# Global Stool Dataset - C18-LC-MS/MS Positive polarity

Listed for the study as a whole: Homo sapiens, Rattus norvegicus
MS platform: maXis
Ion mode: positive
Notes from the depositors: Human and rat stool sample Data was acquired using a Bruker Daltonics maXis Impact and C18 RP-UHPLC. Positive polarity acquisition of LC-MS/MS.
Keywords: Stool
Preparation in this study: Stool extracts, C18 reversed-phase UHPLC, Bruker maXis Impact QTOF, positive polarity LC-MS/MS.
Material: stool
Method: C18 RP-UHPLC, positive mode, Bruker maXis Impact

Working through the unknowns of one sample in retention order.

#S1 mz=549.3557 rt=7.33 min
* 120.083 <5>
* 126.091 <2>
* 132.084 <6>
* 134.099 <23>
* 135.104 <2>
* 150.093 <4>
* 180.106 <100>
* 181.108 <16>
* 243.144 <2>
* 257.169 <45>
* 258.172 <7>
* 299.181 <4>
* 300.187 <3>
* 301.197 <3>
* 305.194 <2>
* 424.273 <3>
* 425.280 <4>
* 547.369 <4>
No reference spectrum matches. Ranked ion formulas (unconfirmed): C27H53N2O7S+, score 0.11.

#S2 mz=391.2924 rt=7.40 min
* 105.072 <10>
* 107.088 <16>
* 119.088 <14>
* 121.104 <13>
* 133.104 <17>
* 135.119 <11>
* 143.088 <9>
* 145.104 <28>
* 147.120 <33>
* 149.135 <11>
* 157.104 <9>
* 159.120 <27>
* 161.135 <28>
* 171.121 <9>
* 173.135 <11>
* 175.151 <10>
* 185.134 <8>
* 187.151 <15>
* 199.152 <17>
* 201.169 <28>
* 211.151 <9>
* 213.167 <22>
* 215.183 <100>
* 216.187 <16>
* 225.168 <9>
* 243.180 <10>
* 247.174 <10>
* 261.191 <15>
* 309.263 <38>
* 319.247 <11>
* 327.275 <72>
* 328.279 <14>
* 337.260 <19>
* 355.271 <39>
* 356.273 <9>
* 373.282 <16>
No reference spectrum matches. No formula scored well. Precursor loses H2O to 373.282, 2 H2O to 355.271, 3 H2O to 337.260, CH2O2 + H2O to 327.275.

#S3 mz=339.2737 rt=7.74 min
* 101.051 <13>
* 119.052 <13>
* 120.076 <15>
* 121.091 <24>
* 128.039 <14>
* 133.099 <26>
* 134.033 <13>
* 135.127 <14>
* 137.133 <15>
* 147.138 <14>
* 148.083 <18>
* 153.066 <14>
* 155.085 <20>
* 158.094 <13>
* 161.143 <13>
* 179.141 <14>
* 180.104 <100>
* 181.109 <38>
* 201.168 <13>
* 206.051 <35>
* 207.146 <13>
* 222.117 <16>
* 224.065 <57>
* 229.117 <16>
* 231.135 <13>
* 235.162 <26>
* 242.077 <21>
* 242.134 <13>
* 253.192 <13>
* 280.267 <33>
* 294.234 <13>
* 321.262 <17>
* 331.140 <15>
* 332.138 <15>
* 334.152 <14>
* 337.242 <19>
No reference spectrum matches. No formula scored well. Precursor loses H2O to 321.262. Low-mass fragments fit 147.138 C8H19O2+, 137.133 C10H17+.

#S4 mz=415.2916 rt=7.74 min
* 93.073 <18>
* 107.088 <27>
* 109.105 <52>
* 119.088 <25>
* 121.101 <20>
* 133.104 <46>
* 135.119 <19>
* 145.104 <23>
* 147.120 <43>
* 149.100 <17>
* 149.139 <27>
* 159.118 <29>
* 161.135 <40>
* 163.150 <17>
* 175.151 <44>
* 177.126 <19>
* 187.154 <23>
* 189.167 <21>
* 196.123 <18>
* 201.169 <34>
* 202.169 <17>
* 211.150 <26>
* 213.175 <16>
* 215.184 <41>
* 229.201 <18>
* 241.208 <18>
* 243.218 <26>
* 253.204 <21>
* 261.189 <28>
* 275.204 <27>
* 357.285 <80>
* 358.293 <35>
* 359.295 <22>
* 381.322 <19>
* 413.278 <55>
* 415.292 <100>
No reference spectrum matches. No formula scored well. Low-mass fragments fit 149.139 C5H17N4O+, 121.101 C9H13+.

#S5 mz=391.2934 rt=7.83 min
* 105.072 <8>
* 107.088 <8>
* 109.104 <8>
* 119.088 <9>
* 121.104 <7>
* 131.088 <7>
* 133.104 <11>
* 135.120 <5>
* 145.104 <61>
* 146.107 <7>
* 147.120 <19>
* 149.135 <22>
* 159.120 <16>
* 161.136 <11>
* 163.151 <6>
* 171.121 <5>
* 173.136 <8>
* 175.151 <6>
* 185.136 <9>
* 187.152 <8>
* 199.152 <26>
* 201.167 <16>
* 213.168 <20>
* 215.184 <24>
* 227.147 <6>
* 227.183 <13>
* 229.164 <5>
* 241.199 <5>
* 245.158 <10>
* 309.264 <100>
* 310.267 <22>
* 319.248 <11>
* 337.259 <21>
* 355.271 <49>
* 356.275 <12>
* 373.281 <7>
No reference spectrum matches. No formula scored well. Precursor loses 2 H2O to 355.271, 3 H2O to 337.259.

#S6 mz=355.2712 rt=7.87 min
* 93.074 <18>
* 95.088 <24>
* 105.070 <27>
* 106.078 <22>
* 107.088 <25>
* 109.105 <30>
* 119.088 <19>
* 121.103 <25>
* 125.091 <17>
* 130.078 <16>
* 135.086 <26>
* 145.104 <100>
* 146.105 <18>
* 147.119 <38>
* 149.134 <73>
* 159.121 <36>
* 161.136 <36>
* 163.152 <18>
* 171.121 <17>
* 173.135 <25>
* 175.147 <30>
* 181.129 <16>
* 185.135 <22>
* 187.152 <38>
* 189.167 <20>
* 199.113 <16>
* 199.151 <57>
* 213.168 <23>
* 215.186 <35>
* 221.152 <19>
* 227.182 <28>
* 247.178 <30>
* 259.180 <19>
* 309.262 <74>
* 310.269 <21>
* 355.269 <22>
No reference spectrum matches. No formula scored well. Low-mass fragments fit 105.070 C8H9+.

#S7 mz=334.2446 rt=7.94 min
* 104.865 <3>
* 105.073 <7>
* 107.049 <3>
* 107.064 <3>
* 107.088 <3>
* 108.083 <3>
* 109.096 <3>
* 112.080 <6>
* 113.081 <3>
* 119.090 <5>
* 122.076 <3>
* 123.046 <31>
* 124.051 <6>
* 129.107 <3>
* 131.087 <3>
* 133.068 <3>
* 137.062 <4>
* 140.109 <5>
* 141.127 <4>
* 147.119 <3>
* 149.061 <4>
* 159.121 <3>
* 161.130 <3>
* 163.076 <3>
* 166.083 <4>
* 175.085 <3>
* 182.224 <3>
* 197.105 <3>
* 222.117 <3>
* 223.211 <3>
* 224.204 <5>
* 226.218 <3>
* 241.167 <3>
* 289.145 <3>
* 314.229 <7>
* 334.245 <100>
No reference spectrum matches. No formula scored well. Low-mass fragments fit 113.081 C4H9N4+.

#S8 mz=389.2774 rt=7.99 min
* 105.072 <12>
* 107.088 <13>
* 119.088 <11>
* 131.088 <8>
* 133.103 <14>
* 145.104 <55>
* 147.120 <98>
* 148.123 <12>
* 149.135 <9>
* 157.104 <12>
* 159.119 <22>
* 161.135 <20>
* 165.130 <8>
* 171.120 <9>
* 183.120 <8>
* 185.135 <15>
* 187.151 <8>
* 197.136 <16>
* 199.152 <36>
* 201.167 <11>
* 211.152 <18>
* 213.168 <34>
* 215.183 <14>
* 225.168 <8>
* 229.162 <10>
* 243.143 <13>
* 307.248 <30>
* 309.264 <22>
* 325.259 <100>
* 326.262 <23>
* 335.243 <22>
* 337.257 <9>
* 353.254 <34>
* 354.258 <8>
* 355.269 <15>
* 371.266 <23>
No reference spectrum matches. No formula scored well. Precursor loses H2O to 371.266, 2 H2O to 353.254, 3 H2O to 335.243, CH2O2 + H2O to 325.259.

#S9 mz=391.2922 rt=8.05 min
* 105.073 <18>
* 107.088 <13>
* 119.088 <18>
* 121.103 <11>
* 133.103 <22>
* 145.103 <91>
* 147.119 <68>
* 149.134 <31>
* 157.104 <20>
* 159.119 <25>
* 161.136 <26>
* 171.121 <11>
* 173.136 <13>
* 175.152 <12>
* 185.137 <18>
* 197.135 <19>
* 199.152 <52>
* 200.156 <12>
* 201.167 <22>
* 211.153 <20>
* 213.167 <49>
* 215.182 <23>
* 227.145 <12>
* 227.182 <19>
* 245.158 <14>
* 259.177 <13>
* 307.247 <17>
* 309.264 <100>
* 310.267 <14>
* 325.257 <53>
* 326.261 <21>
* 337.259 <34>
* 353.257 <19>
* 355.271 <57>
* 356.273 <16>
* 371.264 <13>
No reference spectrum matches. No formula scored well. Precursor loses 2 H2O to 355.271, 3 H2O to 337.259.

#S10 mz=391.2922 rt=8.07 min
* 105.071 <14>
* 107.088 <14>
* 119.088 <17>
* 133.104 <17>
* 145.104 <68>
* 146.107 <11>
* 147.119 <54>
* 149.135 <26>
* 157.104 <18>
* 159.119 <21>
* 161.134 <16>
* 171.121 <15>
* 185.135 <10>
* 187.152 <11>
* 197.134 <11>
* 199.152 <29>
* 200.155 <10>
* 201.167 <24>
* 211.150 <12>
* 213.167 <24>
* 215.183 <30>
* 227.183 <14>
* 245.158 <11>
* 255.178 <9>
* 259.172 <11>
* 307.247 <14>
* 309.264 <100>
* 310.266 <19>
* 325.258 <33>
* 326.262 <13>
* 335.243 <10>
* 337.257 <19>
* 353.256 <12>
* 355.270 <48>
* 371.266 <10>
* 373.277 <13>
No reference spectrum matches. No formula scored well. Precursor loses 2 H2O to 355.270. Low-mass fragments fit 105.071 C8H9+.

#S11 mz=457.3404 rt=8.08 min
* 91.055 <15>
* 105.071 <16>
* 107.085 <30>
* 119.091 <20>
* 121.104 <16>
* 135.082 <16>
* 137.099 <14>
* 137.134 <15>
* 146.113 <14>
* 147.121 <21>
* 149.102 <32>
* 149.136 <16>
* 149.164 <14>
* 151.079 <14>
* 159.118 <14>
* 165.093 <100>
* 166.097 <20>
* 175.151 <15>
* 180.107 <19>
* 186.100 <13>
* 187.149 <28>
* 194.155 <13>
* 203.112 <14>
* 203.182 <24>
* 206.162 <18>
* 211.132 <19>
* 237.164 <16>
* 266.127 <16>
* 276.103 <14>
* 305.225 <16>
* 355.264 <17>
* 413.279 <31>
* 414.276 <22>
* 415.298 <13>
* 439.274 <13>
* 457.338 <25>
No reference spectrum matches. No formula scored well. Low-mass fragments fit 107.085 C8H11+, 91.055 C7H7+. Often a marker: 91.055 (benzyl or tropylium); isomers are possible.

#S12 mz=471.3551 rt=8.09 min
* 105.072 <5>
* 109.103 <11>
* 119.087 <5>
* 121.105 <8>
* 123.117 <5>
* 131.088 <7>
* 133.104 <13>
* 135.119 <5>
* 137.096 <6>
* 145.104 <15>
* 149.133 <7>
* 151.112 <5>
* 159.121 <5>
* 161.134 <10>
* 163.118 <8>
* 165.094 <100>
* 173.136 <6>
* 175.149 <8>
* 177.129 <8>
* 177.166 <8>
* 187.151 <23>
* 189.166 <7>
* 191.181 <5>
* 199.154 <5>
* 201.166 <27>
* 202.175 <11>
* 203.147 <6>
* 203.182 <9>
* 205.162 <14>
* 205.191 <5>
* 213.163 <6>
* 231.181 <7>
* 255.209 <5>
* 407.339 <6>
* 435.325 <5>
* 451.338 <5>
Best ion formula, uncertain: C29H47N2O3+. A better scan would help confirm this. Much of the strong signal is not assigned to this ion.

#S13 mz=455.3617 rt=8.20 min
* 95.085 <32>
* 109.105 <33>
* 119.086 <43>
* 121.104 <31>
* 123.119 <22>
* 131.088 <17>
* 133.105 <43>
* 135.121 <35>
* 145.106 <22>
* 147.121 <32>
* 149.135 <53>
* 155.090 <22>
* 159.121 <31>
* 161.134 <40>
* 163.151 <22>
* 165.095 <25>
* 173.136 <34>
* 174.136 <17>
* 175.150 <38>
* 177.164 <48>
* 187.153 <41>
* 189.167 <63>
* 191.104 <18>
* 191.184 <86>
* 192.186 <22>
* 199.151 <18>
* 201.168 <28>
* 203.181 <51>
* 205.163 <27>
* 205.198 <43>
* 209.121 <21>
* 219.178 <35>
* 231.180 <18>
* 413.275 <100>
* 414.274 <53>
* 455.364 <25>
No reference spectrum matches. No formula scored well. Low-mass fragments fit 119.086 C9H11+, 95.085 C7H11+.

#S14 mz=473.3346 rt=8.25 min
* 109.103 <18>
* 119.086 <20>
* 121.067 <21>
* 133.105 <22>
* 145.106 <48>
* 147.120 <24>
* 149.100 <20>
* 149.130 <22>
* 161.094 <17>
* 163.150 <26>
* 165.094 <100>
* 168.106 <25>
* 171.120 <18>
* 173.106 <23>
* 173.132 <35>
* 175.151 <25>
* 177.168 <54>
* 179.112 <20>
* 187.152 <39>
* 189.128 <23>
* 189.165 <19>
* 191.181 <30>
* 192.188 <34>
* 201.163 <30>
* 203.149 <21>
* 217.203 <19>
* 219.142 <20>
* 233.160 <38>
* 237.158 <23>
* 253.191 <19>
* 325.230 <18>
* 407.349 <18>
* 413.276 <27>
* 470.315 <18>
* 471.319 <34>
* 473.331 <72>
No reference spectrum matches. No formula scored well. Low-mass fragments fit 173.132 C13H17+, 119.086 C9H11+.

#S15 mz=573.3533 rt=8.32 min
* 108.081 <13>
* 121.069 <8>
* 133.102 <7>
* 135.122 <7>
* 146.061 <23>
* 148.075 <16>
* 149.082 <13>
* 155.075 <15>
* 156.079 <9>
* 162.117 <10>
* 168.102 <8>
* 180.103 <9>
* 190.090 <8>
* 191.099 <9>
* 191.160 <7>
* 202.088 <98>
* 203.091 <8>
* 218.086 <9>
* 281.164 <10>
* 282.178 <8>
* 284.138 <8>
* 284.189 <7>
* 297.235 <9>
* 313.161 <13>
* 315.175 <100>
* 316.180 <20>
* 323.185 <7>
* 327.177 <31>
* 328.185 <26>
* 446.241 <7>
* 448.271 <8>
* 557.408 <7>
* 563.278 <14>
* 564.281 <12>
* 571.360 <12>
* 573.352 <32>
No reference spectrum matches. No formula scored well. Low-mass fragments fit 133.102 C10H13+, 108.081 C7H10N+.

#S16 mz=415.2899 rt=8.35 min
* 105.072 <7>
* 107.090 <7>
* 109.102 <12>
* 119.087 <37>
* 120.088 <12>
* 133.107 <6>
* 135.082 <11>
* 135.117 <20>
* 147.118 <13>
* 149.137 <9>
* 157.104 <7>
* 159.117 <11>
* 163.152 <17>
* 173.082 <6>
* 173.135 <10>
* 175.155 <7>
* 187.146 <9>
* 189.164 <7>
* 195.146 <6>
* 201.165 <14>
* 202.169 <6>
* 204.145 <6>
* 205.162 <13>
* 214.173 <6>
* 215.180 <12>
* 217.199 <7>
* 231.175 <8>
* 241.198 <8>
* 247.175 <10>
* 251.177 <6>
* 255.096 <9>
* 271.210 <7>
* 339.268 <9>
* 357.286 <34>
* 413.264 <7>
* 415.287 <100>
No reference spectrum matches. No formula scored well. Low-mass fragments fit 159.117 C12H15+, 135.117 C10H15+, 109.102 C8H13+.
